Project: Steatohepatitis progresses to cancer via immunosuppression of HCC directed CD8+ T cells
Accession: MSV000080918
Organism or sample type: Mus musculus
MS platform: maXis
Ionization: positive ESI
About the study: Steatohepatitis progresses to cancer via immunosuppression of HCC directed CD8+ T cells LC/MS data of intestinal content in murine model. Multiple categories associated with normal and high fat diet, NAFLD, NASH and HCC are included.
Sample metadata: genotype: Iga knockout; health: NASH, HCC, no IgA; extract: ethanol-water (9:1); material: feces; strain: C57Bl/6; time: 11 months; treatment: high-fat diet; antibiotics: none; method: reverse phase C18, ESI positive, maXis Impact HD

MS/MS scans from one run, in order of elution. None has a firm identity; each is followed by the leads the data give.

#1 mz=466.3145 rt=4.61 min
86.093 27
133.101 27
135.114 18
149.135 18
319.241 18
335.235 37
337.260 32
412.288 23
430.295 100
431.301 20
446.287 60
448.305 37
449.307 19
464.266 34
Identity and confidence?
Tentative composition C26H44NO6+.

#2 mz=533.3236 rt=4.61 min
120.078 21
142.936 19
337.250 30
355.264 60 C21H39O2S+
356.269 26
373.270 40 C24H37O3+
462.265 100 C26H40NO4S+
463.266 22
480.279 21
498.289 39
516.303 45
517.304 20
531.289 22
533.320 26 C26H49N2O7S+ (precursor)
What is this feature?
Tentatively Taurocholic acid, CC(CCC(=O)NCCS(=O)(=O)O)C1CCC2C3C(O)CC4CC(O)CCC4(C)C3CC(O)C12C or a related isomer (C26H45NO7S, [M+NH4]+). Likely class: Steroids and steroid derivatives. (p = 0.58)

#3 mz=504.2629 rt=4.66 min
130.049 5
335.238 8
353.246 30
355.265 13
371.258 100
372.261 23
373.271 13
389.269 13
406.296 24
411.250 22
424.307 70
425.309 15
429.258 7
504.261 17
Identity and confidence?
Tentative composition C24H42NO8S+. This scan alone may not settle the call.

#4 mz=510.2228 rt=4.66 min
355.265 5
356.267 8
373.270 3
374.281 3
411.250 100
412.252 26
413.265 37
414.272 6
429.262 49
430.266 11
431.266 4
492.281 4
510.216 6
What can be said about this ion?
Tentative composition C24H38NaO8S+. The selected precursor is its M+1 isotope peak.

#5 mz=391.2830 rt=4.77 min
135.114 6
159.116 4 C12H15+
161.131 4 C12H17+
199.147 4
211.148 5 C16H19+
213.163 6 C16H21+
337.251 10 C24H33O+
355.262 100 C24H35O2+
356.266 24
371.257 6
373.274 57
374.276 12
389.267 6
391.283 31 C24H39O4+ (precursor)
What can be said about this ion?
Tentatively cholic acid, CC(CCC(=O)O)C1CCC2C3C(O)CC4CC(O)CCC4(C)C3CC(O)C12C or a related isomer (C24H40O5, [M+H-H2O]+). Likely class: Steroids and steroid derivatives. (p = 0.59).
Chance of each structure: 3beta-Hydroxy-11-oxo-5beta-cholan-24-oic Acid, CC(CCC(=O)O)C1CCC2C3CCC4CC(O)CCC4(C)C3C(=O)CC12C as [M+H]+: 0.06; cholic acid, CC(CCC(=O)O)C1CCC2C3C(O)CC4CC(O)CCC4(C)C3CC(O)C12C as [M+H-H2O]+: 0.04; 3a,7k-chenodeoxy-cholic-acid, CC(CCC(=O)O)C1CCC2C3C(=O)CC4CC(O)CCC4(C)C3CCC12C as [M+H]+: 0.04; not listed: 0.86

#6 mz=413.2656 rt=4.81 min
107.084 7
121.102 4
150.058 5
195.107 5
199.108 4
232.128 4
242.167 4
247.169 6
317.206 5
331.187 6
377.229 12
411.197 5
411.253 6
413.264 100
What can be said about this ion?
Tentative composition C24H38NaO4+.

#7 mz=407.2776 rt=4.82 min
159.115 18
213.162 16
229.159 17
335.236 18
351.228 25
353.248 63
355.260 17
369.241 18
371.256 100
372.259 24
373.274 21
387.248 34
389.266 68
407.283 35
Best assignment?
Ion C24H39O5+, likely [M+H]+ of C24H38O5; structure open.

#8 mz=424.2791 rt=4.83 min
168.138 43 C10H18NO+
195.118 13
196.132 85 C11H18NO2+
281.219 12
309.218 100 C20H27N3+•
351.231 24
353.251 34
369.242 39
371.255 36 C22H33N3O2+•
387.247 21 C22H33N3O3+•
389.262 19
405.263 21
407.280 40
424.275 37 C22H38N3O5+ (precursor)
What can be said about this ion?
Ion C22H38N3O5+, likely [M+H]+ of C22H37N3O5; structure open. This scan alone may not settle the call. (p = 0.76)

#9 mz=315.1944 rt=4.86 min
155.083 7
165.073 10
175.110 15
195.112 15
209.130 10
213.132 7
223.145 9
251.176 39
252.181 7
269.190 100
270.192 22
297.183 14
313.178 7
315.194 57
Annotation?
Composition C20H27O3+; not identified further.

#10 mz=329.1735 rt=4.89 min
130.048 8
149.135 5
163.116 6
169.102 5
181.099 15
213.094 8
237.164 35
238.169 9
272.701 6
283.168 100 C19H23O2+
284.173 17
294.244 6
311.293 8
329.172 46 C20H25O4+ (precursor)
Which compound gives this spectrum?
Ion C20H25O4+, likely [M+H]+ of C20H24O4; structure open. This scan alone may not settle the call. (p = 0.73)

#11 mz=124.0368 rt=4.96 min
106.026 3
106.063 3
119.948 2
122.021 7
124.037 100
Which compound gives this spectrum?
Ion C4H7NNaO2+, likely [M+Na]+ of C4H7NO2; structure open.

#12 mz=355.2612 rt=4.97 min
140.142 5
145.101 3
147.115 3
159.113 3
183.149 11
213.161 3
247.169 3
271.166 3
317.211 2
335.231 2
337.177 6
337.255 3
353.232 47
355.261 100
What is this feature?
Composition C24H35O2+; not identified further. This scan alone may not settle the call.

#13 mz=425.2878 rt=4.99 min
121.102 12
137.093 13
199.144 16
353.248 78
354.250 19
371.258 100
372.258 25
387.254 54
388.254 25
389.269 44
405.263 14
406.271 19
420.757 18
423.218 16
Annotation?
Tentative composition C24H41O6+.

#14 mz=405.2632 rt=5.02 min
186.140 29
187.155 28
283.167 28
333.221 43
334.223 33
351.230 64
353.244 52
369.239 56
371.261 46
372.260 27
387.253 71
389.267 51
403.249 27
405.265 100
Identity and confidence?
Neutral losses: 2 H2O to 369.239, 3 H2O to 351.230.

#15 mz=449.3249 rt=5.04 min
107.084 8 C8H11+
149.095 8 C10H13O+
175.147 11 C13H19+
213.162 9 C16H21+
303.228 9 C20H31O2+
337.258 11
355.268 12
373.279 13
413.302 100 C27H41O3+
414.307 24
429.299 8
431.311 51 C27H43O4+
432.323 17 C27H44O4+•
447.271 19
Identity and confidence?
Ion C27H45O5+, likely [M+H]+ of C27H44O5; structure open. (p = 0.71)

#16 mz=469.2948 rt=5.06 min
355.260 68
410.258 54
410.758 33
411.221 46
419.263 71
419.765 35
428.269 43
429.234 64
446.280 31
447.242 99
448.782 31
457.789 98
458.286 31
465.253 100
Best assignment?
No confident match or formula.

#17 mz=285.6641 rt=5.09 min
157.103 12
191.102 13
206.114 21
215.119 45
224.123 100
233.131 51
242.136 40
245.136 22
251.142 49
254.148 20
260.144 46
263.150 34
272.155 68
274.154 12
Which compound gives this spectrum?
No annotation.

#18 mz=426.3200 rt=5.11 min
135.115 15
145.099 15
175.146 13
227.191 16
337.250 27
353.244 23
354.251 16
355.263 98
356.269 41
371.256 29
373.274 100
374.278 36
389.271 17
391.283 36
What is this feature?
Composition C24H44NO5+; not identified further.

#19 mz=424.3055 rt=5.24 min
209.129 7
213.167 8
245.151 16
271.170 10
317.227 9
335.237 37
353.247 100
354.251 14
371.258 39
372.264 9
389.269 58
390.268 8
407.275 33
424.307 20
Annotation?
Composition C24H42NO5+; not identified further. This scan alone may not settle the call.

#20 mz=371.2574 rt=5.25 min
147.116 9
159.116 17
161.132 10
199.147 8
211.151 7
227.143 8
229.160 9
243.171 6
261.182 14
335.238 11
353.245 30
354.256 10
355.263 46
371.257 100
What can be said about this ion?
Composition C24H35O3+; not identified further.

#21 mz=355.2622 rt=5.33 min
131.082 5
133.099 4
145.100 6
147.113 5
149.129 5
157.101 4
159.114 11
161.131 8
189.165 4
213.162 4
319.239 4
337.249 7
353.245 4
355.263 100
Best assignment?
Composition C24H35O2+; not identified further.

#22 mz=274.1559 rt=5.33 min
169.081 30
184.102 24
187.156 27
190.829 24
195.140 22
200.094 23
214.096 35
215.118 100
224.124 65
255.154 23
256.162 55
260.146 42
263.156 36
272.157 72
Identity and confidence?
No confident match or formula.

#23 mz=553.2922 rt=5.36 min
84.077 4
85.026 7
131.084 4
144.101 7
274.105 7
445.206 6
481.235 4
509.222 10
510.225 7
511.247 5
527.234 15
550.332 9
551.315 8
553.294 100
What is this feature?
Fragments with one fitting formula: 144.101 C7H14NO2+, 131.084 C10H11+.

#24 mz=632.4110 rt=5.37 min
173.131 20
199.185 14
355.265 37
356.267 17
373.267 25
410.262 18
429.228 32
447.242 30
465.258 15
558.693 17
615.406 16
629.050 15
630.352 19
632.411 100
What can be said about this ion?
Fragments with one fitting formula: 173.131 C13H17+.

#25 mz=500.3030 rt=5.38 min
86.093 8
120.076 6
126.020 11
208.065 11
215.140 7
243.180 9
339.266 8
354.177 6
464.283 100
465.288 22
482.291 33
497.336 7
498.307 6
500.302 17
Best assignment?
Composition C26H46NO6S+; not identified further.

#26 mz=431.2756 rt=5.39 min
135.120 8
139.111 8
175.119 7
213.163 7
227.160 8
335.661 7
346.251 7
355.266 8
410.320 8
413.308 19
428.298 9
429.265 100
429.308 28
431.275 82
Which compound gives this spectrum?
Composition C24H40NaO5+; not identified further. This scan alone may not settle the call.

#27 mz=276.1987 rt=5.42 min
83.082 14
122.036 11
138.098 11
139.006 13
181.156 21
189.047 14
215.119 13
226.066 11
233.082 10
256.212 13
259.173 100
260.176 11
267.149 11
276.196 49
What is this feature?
Tentative composition C14H30NO2S+. This scan alone may not settle the call. Some main peaks are unassigned, so the spectrum may be mixed.

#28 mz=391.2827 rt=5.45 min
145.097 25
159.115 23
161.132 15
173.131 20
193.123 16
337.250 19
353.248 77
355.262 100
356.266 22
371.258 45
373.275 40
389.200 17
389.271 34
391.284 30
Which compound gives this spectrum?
Composition C24H39O4+; not identified further. This scan alone may not settle the call.

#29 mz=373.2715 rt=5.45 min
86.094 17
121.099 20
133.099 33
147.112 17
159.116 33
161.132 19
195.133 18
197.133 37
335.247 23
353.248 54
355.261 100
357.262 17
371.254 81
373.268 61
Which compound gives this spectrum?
Fragments with one fitting formula: 159.116 C12H15+, 147.112 C6H15N2O2+.
